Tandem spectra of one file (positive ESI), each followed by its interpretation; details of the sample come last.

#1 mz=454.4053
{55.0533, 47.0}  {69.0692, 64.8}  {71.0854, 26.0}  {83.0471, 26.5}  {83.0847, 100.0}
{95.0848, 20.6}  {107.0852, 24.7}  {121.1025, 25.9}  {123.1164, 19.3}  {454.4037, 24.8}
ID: Ion formula probably C31H52NO+. This scan alone may not settle the call. Observed at 484 s.
Peaks: 454.4037: C31H52NO+ precursor; 123.1164: C9H15+; 107.0852: C8H11+; 95.0848: C7H11+; 83.0847: C6H11+; 71.0854: C5H11+; 69.0692: C5H9+; 55.0533: C4H7+

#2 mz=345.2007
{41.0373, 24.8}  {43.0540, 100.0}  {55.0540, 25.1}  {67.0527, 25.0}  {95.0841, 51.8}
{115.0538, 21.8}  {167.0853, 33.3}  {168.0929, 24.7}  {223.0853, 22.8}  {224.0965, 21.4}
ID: Small ions: 115.0538 C9H7+, 55.0540 C4H7+, 43.0540 C3H7+, 41.0373 C3H5+. Observed at 154 s.

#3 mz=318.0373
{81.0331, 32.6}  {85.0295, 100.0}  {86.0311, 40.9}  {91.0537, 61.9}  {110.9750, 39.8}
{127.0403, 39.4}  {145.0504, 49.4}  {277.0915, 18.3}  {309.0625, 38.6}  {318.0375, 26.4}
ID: Ion formula C13H13KNO6+; adduct and structure open. Another ion of the same compound would help confirm this. Observed at 74 s.

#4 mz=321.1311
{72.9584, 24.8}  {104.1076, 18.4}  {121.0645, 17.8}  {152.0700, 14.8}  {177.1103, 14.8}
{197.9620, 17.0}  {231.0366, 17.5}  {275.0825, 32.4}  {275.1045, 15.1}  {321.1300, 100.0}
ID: Small ions: 104.1076 C5H14NO+. Observed at 49 s.

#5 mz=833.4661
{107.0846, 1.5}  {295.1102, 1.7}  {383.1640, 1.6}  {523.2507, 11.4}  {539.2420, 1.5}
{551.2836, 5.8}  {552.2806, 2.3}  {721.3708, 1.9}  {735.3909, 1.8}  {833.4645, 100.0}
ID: Not annotated. Observed at 144 s.

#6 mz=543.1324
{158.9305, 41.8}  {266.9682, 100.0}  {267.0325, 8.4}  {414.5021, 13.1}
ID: Ion formula probably C18H32KO16+. Observed at 27 s.
Peaks: 267.0325: C8H11O10+

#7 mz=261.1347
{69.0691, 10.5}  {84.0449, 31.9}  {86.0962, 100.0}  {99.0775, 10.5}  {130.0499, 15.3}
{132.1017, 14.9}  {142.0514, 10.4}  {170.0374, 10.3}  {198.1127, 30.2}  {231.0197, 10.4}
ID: Small ions: 86.0962 C5H12N+, 84.0449 C4H6NO+, 69.0691 C5H9+. Observed at 43 s.

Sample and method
Organism or sample type: Thapsia garganica
Preparation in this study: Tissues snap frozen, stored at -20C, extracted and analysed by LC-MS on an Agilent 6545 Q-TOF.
Data set: Thapsia Chemical Defense
MassIVE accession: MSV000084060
